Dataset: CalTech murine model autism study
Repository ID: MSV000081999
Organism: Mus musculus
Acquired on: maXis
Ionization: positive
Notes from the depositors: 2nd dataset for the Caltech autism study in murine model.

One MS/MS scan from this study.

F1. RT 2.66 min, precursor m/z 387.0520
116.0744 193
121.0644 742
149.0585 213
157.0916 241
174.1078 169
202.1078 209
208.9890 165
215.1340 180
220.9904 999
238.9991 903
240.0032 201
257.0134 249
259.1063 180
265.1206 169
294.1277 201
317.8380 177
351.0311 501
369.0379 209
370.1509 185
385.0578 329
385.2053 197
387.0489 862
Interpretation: Formula candidates: C14H16ClN4O5S+, score 0.08. Mass differences fit 2 H2O to 351.0311. Low-mass fragments fit 121.0644 C8H9O+.
